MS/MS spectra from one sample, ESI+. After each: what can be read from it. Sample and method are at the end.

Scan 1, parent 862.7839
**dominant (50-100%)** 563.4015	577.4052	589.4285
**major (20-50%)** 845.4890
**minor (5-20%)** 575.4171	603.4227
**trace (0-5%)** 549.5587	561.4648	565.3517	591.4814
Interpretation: Ion formula probably C54H104NO6+. A better scan would help confirm this. Much of the strong signal is not assigned to this ion. Retention time: 1524 s.

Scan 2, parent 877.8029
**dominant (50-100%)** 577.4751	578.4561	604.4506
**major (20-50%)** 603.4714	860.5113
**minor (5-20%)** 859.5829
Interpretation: Ion formula probably C55H106NO6+. The selected precursor is its M+1 isotope peak. Retention time: 1554 s.

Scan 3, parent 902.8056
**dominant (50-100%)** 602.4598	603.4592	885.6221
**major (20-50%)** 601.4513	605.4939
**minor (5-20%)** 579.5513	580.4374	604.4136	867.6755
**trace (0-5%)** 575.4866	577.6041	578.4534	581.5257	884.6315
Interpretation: Ion formula probably C57H106NO6+. The selected precursor is its M+2 isotope peak. Retention time: 1477 s.

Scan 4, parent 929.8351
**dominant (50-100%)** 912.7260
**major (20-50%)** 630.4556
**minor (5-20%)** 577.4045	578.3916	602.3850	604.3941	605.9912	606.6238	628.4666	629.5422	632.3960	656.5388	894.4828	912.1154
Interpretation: Ion formula probably C59H110NO6+. The selected precursor is its M+1 isotope peak. Retention time: 1596 s.

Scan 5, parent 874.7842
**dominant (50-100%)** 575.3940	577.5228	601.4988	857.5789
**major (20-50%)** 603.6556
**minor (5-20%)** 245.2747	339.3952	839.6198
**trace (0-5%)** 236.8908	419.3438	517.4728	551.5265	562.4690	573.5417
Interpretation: Ion formula probably C55H104NO6+. A better scan would help confirm this. Much of the strong signal is not assigned to this ion. Retention time: 1543 s.

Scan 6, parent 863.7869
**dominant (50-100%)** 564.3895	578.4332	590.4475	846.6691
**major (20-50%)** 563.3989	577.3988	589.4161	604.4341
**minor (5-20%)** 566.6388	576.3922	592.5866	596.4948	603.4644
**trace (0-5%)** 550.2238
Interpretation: Ion formula probably C54H104NO6+. The selected precursor is its M+1 isotope peak. Retention time: 1528 s.

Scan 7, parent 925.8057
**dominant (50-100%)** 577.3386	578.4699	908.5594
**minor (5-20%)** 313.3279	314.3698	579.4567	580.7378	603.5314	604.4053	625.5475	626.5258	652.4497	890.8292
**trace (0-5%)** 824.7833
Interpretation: Ion formula probably C59H106NO6+. The selected precursor is its M+1 isotope peak. Retention time: 1502 s.

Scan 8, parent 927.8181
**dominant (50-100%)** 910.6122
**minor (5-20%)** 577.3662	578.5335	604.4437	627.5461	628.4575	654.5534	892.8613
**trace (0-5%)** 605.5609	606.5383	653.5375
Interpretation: Ion formula probably C59H108NO6+. The selected precursor is its M+1 isotope peak. Retention time: 1527 s.

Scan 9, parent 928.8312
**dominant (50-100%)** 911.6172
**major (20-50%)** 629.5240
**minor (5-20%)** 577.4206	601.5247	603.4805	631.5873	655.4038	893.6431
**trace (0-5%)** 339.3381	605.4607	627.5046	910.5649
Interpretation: Ion formula probably C59H110NO6+. Much of the strong signal is not assigned to this ion. Retention time: 1584 s.

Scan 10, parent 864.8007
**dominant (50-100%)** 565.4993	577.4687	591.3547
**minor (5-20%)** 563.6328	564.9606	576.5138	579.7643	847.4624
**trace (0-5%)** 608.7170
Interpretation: Composition C54H106NO6+; not identified further. A better scan would help confirm this. Much of the strong signal is not assigned to this ion. Retention time: 1599 s.

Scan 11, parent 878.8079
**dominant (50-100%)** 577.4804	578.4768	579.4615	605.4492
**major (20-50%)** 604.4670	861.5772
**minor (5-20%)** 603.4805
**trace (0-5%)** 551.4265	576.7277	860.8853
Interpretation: Ion formula probably C55H108NO6+. A better scan would help confirm this. Much of the strong signal is not assigned to this ion. Retention time: 1607 s.

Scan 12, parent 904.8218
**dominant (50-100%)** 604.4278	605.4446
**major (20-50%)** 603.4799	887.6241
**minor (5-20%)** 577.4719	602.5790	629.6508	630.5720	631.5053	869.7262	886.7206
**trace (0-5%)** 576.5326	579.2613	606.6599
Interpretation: Ion formula probably C57H108NO6+. The selected precursor is its M+2 isotope peak. Retention time: 1546 s.

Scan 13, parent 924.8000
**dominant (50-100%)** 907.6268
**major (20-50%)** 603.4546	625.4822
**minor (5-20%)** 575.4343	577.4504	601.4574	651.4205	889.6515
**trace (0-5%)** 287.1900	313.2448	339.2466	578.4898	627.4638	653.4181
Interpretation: Ion formula probably C59H106NO6+. Much of the strong signal is not assigned to this ion. Retention time: 1461 s.

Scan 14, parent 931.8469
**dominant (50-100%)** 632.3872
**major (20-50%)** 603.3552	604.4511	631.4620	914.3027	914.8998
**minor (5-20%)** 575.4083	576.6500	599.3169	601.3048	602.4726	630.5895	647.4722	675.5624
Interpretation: Ion formula probably C59H112NO6+. The selected precursor is its M+1 isotope peak. Retention time: 1605 s.

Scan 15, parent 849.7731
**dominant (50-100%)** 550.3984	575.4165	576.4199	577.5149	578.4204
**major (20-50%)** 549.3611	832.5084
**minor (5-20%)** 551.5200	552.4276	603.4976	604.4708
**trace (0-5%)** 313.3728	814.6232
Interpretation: Ion formula probably C53H102NO6+. The selected precursor is its M+1 isotope peak. Retention time: 1473 s.

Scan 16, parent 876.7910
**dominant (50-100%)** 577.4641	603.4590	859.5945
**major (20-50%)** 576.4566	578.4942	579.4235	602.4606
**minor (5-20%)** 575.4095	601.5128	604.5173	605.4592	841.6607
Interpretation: Ion formula probably C55H104NO6+. The selected precursor is its M+2 isotope peak. Retention time: 1473 s.

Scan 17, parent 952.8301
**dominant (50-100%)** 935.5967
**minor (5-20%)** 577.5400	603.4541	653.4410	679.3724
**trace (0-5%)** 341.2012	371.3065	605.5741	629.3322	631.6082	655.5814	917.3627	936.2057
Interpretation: Ion formula probably C61H110NO6+. Much of the strong signal is not assigned to this ion. Retention time: 1524 s.

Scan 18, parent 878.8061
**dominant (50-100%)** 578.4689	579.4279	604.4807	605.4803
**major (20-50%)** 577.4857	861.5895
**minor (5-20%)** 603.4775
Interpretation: Ion formula probably C55H106NO6+. The selected precursor is its M+2 isotope peak. Retention time: 1544 s.

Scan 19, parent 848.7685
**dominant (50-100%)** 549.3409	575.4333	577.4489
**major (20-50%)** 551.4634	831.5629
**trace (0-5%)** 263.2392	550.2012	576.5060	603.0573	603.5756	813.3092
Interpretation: Composition C53H102NO6+; not identified further. A better scan would help confirm this. Much of the strong signal is not assigned to this ion. Retention time: 1549 s.

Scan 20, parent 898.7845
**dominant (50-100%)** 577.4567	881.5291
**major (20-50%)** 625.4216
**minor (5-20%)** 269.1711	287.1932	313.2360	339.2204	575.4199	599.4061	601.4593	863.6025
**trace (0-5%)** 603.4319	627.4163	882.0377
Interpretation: Ion formula probably C57H104NO6+. A better scan would help confirm this. Much of the strong signal is not assigned to this ion. Retention time: 1469 s.

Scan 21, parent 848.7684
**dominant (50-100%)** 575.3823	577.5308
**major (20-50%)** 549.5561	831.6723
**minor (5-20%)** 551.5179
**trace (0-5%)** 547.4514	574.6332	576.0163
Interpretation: Ion formula probably C53H102NO6+. A better scan would help confirm this. Retention time: 1605 s.

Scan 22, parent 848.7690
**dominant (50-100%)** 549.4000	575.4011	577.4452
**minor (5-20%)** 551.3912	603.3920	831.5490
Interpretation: Ion formula probably C53H102NO6+. Much of the strong signal is not assigned to this ion. Retention time: 1483 s.

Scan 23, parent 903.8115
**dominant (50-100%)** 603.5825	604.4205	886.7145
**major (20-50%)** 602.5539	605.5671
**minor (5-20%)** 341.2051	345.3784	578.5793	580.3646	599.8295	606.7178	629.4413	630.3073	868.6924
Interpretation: Ion formula probably C57H108NO6+. The selected precursor is its M+1 isotope peak. Retention time: 1508 s.

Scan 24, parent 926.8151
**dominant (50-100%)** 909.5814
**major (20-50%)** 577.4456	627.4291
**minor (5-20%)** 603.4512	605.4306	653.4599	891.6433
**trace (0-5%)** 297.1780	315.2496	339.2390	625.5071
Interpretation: Ion formula probably C59H108NO6+. A better scan would help confirm this. Much of the strong signal is not assigned to this ion. Retention time: 1530 s.

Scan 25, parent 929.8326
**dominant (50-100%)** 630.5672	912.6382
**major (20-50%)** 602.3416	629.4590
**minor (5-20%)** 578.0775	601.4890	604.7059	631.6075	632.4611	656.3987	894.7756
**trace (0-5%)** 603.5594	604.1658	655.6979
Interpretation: Ion formula probably C63H109O4+. Much of the strong signal is not assigned to this ion. Retention time: 1566 s.

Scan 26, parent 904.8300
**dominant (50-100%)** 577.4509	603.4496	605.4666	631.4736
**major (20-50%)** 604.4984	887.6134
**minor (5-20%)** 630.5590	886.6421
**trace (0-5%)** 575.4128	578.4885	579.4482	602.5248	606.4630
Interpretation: Composition C57H110NO6+; not identified further. A better scan would help confirm this. Much of the strong signal is not assigned to this ion. Retention time: 1606 s.

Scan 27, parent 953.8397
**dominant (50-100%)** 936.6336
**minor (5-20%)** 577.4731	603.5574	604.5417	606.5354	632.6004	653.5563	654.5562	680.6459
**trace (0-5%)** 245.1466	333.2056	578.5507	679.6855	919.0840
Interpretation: Ion formula probably C61H110NO6+. The selected precursor is its M+1 isotope peak. Retention time: 1526 s.

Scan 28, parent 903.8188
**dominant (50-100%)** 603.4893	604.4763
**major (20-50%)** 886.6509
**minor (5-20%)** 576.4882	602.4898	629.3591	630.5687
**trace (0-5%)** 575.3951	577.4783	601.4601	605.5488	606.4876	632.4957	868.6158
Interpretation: Ion formula probably C57H108NO6+. The selected precursor is its M+1 isotope peak. Retention time: 1569 s.

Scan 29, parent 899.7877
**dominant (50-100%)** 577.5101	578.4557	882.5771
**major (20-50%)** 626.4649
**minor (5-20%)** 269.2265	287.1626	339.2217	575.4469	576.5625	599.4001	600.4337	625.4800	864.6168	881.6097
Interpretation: Ion formula probably C57H104NO6+. The selected precursor is its M+1 isotope peak. Retention time: 1472 s.

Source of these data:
Organism or sample type: Mus musculus
Instrument: LTQ-FT Thermo Scientific
Run details: method: phospholipid positive mode LC-MS, FT-ICR; material: hepatocyte lipid droplets; treatment: fed high-fat diet; genotype: wild type
Project: MetaboLights MTBLS26 - GNPS Lipidomic analysis of lipid droplets from murine hepatocytes reveals distinct signatures for nutritional stress.
MassIVE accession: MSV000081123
